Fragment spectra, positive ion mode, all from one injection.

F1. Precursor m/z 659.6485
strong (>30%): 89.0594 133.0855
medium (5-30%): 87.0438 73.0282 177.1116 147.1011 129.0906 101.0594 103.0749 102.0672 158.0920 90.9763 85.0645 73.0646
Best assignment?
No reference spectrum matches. Formula: undetermined. Fragments with one fitting formula: 158.0920 C6H12N3O2+, 147.1011 C7H15O3+, 129.0906 C7H13O2+, 103.0749 C5H11O2+, 101.0594 C5H9O2+, 89.0594 C4H9O2+, 87.0438 C4H7O2+, 85.0645 C5H9O+, 73.0646 C4H9O+, 73.0282 C3H5O2+. Often a marker: 89.0594 (polyethylene glycol unit); isomers are possible. Observed at 6.6 min.

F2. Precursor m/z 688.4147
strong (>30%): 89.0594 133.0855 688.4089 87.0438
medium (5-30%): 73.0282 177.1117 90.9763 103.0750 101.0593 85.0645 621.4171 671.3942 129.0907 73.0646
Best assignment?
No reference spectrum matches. Tentative formulas, best first: C37H58N3O9+ 0.23. Fragments with one fitting formula: 129.0907 C7H13O2+, 103.0750 C5H11O2+, 101.0593 C5H9O2+, 89.0594 C4H9O2+, 87.0438 C4H7O2+, 85.0645 C5H9O+, 73.0646 C4H9O+, 73.0282 C3H5O2+. Often a marker: 89.0594 (polyethylene glycol unit); isomers are possible. Observed at 6.6 min.

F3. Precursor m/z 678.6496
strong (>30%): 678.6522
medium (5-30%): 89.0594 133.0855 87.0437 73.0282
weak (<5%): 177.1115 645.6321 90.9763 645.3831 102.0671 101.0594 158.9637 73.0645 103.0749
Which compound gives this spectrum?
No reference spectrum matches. Formula: undetermined. Fragments with one fitting formula: 103.0749 C5H11O2+, 101.0594 C5H9O2+, 89.0594 C4H9O2+, 87.0437 C4H7O2+, 73.0645 C4H9O+, 73.0282 C3H5O2+. Often a marker: 89.0594 (polyethylene glycol unit); isomers are possible. Observed at 6.6 min.

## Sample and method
Organism: Archangium primigenium
Acquired on: Orbitrap Fusion
Method: Orbitrap Fusion
Dataset: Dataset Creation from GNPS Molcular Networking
